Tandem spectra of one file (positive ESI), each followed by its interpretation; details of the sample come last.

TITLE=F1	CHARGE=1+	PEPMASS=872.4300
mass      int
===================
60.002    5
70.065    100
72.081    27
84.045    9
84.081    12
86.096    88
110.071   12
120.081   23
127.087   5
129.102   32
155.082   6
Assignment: Fragments with one fitting formula: 155.082 C7H11N2O2+, 127.087 C6H11N2O+, 120.081 C8H10N+, 110.071 C5H8N3+, 86.096 C5H12N+, 84.081 C5H10N+, 84.045 C4H6NO+, 72.081 C4H10N+, 70.065 C4H8N+. Commonly read as 120.081 (phenylalanine immonium), 86.096 (leucine or isoleucine immonium), 70.065 (proline immonium), though other structures fit. No formula scored well. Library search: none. tR 229 s.

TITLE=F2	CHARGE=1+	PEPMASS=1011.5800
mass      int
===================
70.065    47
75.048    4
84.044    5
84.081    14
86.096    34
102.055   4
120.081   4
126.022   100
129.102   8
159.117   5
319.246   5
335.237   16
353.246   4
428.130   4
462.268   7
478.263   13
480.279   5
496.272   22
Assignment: Fragments with one fitting formula: 86.096 C5H12N+, 84.081 C5H10N+, 84.044 C4H6NO+, 70.065 C4H8N+. Commonly read as 86.096 (leucine or isoleucine immonium), 70.065 (proline immonium), though other structures fit. No formula scored well. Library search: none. tR 228 s.

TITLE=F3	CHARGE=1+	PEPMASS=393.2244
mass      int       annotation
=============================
86.097    1
357.206   1
375.214   27        C20H32NaO5+
376.219   3
393.225   100       precursor
Assignment: Likely 6-keto-PGF1a, CCCCCC(O)C=CC1C(O)CC(O)C1CC(=O)CCCCC(=O)O (C20H34O6, [M+Na]+). tR 229 s.
Possible structures for C20H34O6 [M+Na]+ (probability): 6-keto-PGF1a, CCCCCC(O)C=CC1C(O)CC(O)C1CC(=O)CCCCC(=O)O 71%; grayanotoxin III, CC1(O)CC23CC(O)C4(O)C(CC(O)C4(C)C)C(C)(O)C2CCC1C3O 5%; CC1(O)CC23CC1CCC2C(C)(O)C1CC(O)C(C)(C)C1(O)C(O)C3O 4%; Kalmanol, CC1(O)CC2(O)CC(O)C3(O)C(CC(O)C3(C)C)C(C)(O)C3CCC1C32 3%; something else 17%

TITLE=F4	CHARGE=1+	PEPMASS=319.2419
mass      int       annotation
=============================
81.070    4         C6H9+
93.070    1         C7H9+
95.085    3         C7H11+
105.070   2         C8H9+
107.086   3         C8H11+
109.101   1         C8H13+
121.101   1         C9H13+
147.117   1         C11H15+
159.117   3         C12H15+
173.132   1         C13H17+
181.101   1         C14H13+
183.117   1         C14H15+
185.133   3         C14H17+
195.116   3         C15H15+
197.133   2         C15H17+
209.132   12        C16H17+
211.148   4         C16H19+
223.148   14        C17H19+
225.164   4         C17H21+
235.149   2         C18H19+
237.164   4         C18H21+
249.164   3         C19H21+
250.172   1
251.181   1
263.179   10        C20H23+
277.194   4         C21H25+
291.210   2         C22H27+
319.242   100       precursor
Assignment: Ion formula probably C24H31+. The call may need more than this one scan. tR 222 s.

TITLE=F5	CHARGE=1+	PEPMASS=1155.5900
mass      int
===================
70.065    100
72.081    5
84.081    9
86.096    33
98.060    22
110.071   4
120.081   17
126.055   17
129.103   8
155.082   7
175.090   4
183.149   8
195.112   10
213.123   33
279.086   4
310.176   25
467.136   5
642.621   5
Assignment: Fragments with one fitting formula: 155.082 C7H11N2O2+, 126.055 C6H8NO2+, 120.081 C8H10N+, 98.060 C5H8NO+, 86.096 C5H12N+, 84.081 C5H10N+, 70.065 C4H8N+. Commonly read as 120.081 (phenylalanine immonium), 86.096 (leucine or isoleucine immonium), 70.065 (proline immonium), though other structures fit. No formula scored well. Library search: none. tR 224 s.

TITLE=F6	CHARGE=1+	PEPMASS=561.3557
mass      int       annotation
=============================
70.065    65        C4H8N+
72.081    33        C4H10N+
84.044    14        C4H6NO+
84.081    20        C5H10N+
86.097    100       C5H12N+
101.071   4         C4H9N2O+
102.055   5         C4H8NO2+
110.071   14
120.081   20        C8H10N+
126.022   66        C2H8NO3S+
129.102   23
130.050   4         C5H8NO3+
143.118   5         C7H15N2O+
159.092   4         C10H11N2+
161.132   7         C12H17+
201.124   6         C9H17N2O3+
319.243   6
337.253   19        C16H37N2O3S+
355.262   5
462.265   14
480.278   21        C26H42NO5S+
Assignment: Ion formula probably C28H53N2O7S+. tR 220 s.
Possible structures for C28H49NO7S [M+NH4]+ (probability): CCC1C(O)C2C3CCC(C(C)CCC(=O)NCCS(=O)(=O)O)C3(C)CC(O)C2C2(C)CCC(O)CC12 10%; COC1(OC)CCC2(C)C(CC(O)C3C2CCC2(C)C(C(C)CCC(=O)NCCS(=O)(=O)O)CCC32)C1 (in silico) 6%; something else 84%

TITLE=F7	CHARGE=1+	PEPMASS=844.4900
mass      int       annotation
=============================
70.065    100       C4H8N+
72.081    35        C4H10N+
84.045    10        C4H6NO+
84.081    16        C5H10N+
86.096    82        C5H12N+
101.071   4         C4H9N2O+
102.055   6         C4H8NO2+
110.071   16        C5H8N3+
120.081   17        C8H10N+
129.102   23
136.076   6         C8H10NO+
146.065   4
147.076   7         C5H11N2O3+
173.130   4
204.901   5
217.134   23        C13H17N2O+
229.154   5         C11H21N2O3+
245.076   5         C9H13N2O6+
245.128   20        C14H17N2O2+
261.090   7
833.597   4
Assignment: Likely formula C41H65N9O10 ([M+H]+, ion C41H66N9O10+). Likely class: Polypeptides. tR 222 s.

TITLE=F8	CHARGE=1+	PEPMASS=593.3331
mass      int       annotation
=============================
70.065    21        C4H8N+
72.081    11        C4H10N+
84.044    6         C4H6NO+
84.081    14        C5H10N+
86.097    37        C5H12N+
120.080   11        C8H10N+
129.102   11
285.159   7         C17H21N2O2+
343.165   49        C19H23N2O4+
344.173   100       C19H24N2O4+•
345.175   10
468.251   11
469.254   6
593.333   18        precursor
Assignment: Ion formula probably C33H45N4O6+. Likely class: Tetrapyrroles and derivatives. This scan alone may not settle the call. tR 227 s.
Possible structures for C33H44N4O6 [M+H]+ (probability): CCC1=C(C)C(Cc2[nH]c(C=C3N=C(CC4NC(=O)C(C)C4CC)C(C)=C3CCC(=O)O)c(CCC(=O)O)c2C)NC1=O (in silico) 11%; something else 89%

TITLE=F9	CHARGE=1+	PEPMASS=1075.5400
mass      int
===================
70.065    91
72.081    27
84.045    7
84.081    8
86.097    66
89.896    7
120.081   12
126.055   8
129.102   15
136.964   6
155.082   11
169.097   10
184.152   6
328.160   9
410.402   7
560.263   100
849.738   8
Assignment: Fragments with one fitting formula: 155.082 C7H11N2O2+, 126.055 C6H8NO2+, 120.081 C8H10N+, 86.097 C5H12N+, 84.081 C5H10N+, 84.045 C4H6NO+, 72.081 C4H10N+, 70.065 C4H8N+. Commonly read as 86.097 (leucine or isoleucine immonium), 70.065 (proline immonium), though other structures fit. No formula scored well. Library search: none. tR 224 s.

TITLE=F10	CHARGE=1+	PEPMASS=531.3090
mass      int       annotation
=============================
70.065    61        C4H8N+
72.081    20        C4H10N+
84.045    8         C4H6NO+
84.081    8         C5H10N+
86.097    82        C5H12N+
102.037   4         C4H8NS+
102.055   7         C4H8NO2+
110.071   8
120.081   23        C8H10N+
125.071   27        C6H9N2O+
126.022   100       C2H8NO3S+
129.102   21
130.065   8         C9H8N+
143.118   6         C7H15N2O+
159.091   16        C10H11N2+
177.127   4         C12H17O+
179.033   13        C9H7O4+
199.148   4         C15H19+
205.064   7
256.145   8
284.141   7
335.236   24
353.248   15
460.250   7
478.261   16        C26H40NO5S+
496.274   23        C26H42NO6S+
Assignment: Likely formula C26H43NO7S ([M+NH4]+, ion C26H47N2O7S+). Likely class: Steroids and steroid derivatives. This scan alone may not settle the call. tR 227 s.
Possible structures for C26H43NO7S [M+NH4]+ (probability): CC(CCC(=O)NCCS(=O)(=O)O)C1CCC2C3C(=O)C(O)C4CC(O)CCC4(C)C3CCC12C (in silico) 10%; 7-oxo-taurodeoxycholate, CC(CCC(=O)NCCS(=O)(=O)O)C1CCC2C3C(=O)CC4CC(O)CCC4(C)C3CC(O)C12C 7%; something else 83%

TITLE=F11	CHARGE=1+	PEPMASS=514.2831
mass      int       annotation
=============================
70.065    54        C4H8N+
72.081    21        C4H10N+
74.060    5         C3H8NO+
84.044    16        C4H6NO+
84.081    34        C5H10N+
86.097    76        C5H12N+
91.925    4
102.055   13        C4H8NO2+
110.071   12
120.081   11        C8H10N+
126.022   100       C2H8NO3S+
129.102   17
171.116   4         C13H15+
227.143   5         C16H19O+
235.147   6         C18H19+
253.158   5         C18H21O+
317.228   13        C24H29+
335.238   34        C24H31O+
336.240   5
353.248   17        C24H33O2+
478.262   14        C26H40NO5S+
508.888   4
Assignment: Likely formula C26H43NO7S ([M+H]+, ion C26H44NO7S+). Likely class: Steroids and steroid derivatives. tR 231 s.
Possible structures for C26H43NO7S [M+H]+ (probability): 7-oxo-taurodeoxycholate, CC(CCC(=O)NCCS(=O)(=O)O)C1CCC2C3C(=O)CC4CC(O)CCC4(C)C3CC(O)C12C 18%; CC(CCC(=O)NCCS(=O)(=O)O)C1CCC2C3C(=O)C(O)C4CC(O)CCC4(C)C3CCC12C (in silico) 4%; CC(CCC(=O)NCCS(=O)(=O)O)C1CC(O)C2=C3CCC4CC(O)CCC4(C)C3CC(O)C21C (in silico) 3%; something else 75%

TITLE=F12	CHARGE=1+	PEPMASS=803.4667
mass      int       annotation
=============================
70.065    94        C4H8N+
72.081    34        C4H10N+
84.081    8         C5H10N+
86.096    90        C5H12N+
120.081   100       C8H10N+
126.022   6
129.102   8
143.118   32        C7H15N2O+
157.097   22        C7H13N2O2+
167.082   68        C8H11N2O2+
171.113   28        C8H15N2O2+
173.129   9         C8H17N2O2+
185.092   61        C8H13N2O3+
185.165   12        C10H21N2O+
189.124   9         C8H17N2O3+
201.123   8         C9H17N2O3+
217.136   8
245.128   12        C14H17N2O2+
270.181   11        C13H24N3O3+
273.159   7         C16H21N2O2+
280.165   49        C14H22N3O3+
298.176   35        C14H24N3O4+
314.149   14
318.182   9         C17H24N3O3+
332.160   9         C17H22N3O4+
369.253   9         C23H33N2O2+
397.244   19
486.292   18        C22H40N5O7+
Assignment: Ion formula probably C39H63N8O10+. tR 220 s.

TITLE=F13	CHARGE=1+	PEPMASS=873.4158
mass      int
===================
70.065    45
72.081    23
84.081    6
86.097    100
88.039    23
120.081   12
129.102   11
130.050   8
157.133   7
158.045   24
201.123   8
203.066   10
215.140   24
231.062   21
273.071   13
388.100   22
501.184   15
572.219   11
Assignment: Fragments with one fitting formula: 158.045 C6H8NO4+, 157.133 C8H17N2O+, 130.050 C5H8NO3+, 120.081 C8H10N+, 88.039 C3H6NO2+, 86.097 C5H12N+, 84.081 C5H10N+, 72.081 C4H10N+, 70.065 C4H8N+. Commonly read as 86.097 (leucine or isoleucine immonium), 70.065 (proline immonium), though other structures fit. No formula scored well. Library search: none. tR 221 s.

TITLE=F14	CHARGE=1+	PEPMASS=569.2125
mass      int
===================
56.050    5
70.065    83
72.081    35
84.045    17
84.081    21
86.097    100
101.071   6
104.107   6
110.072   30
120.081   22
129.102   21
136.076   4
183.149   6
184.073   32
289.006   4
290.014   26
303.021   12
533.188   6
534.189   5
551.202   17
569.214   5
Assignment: Neutral losses: H2O to 551.202. Fragments with one fitting formula: 120.081 C8H10N+, 110.072 C5H8N3+, 104.107 C5H14NO+, 101.071 C4H9N2O+, 86.097 C5H12N+, 84.081 C5H10N+, 84.045 C4H6NO+, 72.081 C4H10N+, 70.065 C4H8N+, 56.050 C3H6N+. Commonly read as 120.081 (phenylalanine immonium), 110.072 (histidine immonium), 84.081 (lysine or pipecolate immonium), though other structures fit. No formula scored well. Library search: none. tR 220 s.

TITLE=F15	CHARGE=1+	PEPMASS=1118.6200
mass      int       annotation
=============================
70.065    100       C4H8N+
72.081    29        C4H10N+
84.044    8         C4H6NO+
86.097    81        C5H12N+
98.060    6         C5H8NO+
101.071   6         C4H9N2O+
110.071   12        C5H8N3+
125.071   40        C6H9N2O+
129.102   13
136.076   30        C8H10NO+
147.077   29        C5H11N2O3+
155.081   10        C7H11N2O2+
156.847   7
159.092   37        C10H11N2+
199.180   54        C11H23N2O+
213.160   13        C11H21N2O2+
227.175   80        C12H23N2O2+
248.124   32        C9H18N3O5+
253.027   6
256.144   31        C15H18N3O+
263.140   8
284.140   42        C16H18N3O2+
326.243   29        C17H32N3O3+
510.343   6
531.254   37
600.410   7
928.991   9
955.257   7
Assignment: Likely formula C56H83N11O13 ([M+H]+, ion C56H84N11O13+). Likely class: Polypeptides. tR 228 s.
Possible structures for C56H83N11O13 [M+H]+ (probability): CC(C)CC(N)C(=O)NC(CC(C)C)C(=O)NC(C(=O)NC(C(=O)NC(Cc1ccc(O)cc1)C(=O)N1CCCC1C(=O)NC(Cc1c[nH]c2ccccc12)C(=O)NC(C(=O)NC(CCC(N)=O)C(=O)O)C(C)O)C(C)C)C(C)C (in silico) 16%; something else 84%

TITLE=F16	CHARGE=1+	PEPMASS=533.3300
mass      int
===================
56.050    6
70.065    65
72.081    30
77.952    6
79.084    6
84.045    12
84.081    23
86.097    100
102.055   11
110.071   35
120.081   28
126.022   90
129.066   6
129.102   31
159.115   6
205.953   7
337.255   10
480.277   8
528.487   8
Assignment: Fragments with one fitting formula: 129.066 C5H9N2O2+, 120.081 C8H10N+, 110.071 C5H8N3+, 102.055 C4H8NO2+, 86.097 C5H12N+, 84.081 C5H10N+, 84.045 C4H6NO+, 72.081 C4H10N+, 70.065 C4H8N+, 56.050 C3H6N+. Commonly read as 120.081 (phenylalanine immonium), 110.071 (histidine immonium), 86.097 (leucine or isoleucine immonium), though other structures fit. No formula scored well. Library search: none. tR 223 s.

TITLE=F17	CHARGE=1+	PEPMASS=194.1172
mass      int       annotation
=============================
58.066    23        C3H8N+
107.049   4         C7H7O+
135.044   73        C8H7O2+
194.118   100       precursor
Assignment: Tentatively (4-carboxyphenyl)methyl-trimethylazanium, C[N+](C)(C)Cc1ccc(C(=O)O)cc1 (C11H16NO2, [M]+). tR 230 s.
Possible structures for C11H16NO2 [M]+ (probability): (4-carboxyphenyl)methyl-trimethylazanium, C[N+](C)(C)Cc1ccc(C(=O)O)cc1 58%; (3-carboxyphenyl)methyl-trimethylazanium, C[N+](C)(C)Cc1cccc(C(=O)O)c1 6%; something else 36%

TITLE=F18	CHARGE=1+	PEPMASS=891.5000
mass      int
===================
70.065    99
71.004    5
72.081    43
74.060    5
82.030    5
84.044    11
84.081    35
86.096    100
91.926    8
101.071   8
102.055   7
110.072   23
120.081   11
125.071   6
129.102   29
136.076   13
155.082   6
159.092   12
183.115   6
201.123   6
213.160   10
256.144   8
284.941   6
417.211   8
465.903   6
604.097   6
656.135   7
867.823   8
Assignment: Fragments with one fitting formula: 159.092 C10H11N2+, 155.082 C7H11N2O2+, 136.076 C8H10NO+, 125.071 C6H9N2O+, 120.081 C8H10N+, 110.072 C5H8N3+, 102.055 C4H8NO2+, 101.071 C4H9N2O+, 86.096 C5H12N+, 84.081 C5H10N+, 84.044 C4H6NO+, 74.060 C3H8NO+, 72.081 C4H10N+, 70.065 C4H8N+. Commonly read as 110.072 (histidine immonium), 86.096 (leucine or isoleucine immonium), 84.081 (lysine or pipecolate immonium), though other structures fit. No formula scored well. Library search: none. tR 229 s.

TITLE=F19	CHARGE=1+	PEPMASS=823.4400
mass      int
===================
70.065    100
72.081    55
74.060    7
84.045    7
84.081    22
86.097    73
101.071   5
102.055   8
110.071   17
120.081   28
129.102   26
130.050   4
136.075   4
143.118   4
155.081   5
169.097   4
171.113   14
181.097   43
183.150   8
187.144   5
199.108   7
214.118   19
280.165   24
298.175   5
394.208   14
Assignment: Fragments with one fitting formula: 171.113 C8H15N2O2+, 155.081 C7H11N2O2+, 120.081 C8H10N+, 110.071 C5H8N3+, 102.055 C4H8NO2+, 86.097 C5H12N+, 84.081 C5H10N+, 84.045 C4H6NO+, 74.060 C3H8NO+, 72.081 C4H10N+, 70.065 C4H8N+. Commonly read as 120.081 (phenylalanine immonium), 110.071 (histidine immonium), 86.097 (leucine or isoleucine immonium), though other structures fit. No formula scored well. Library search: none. tR 221 s.

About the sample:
Source: Mus musculus
Mass spectrometer: Q Exactive
Study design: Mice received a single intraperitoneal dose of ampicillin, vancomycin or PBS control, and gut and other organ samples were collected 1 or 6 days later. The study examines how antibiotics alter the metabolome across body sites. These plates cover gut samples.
Sample metadata: material: duodenum; method: reverse phase C18, positive ESI, Q Exactive; extract: methanol-water (1:1)
Dataset: ABX 3D Mouse Plates 1-16
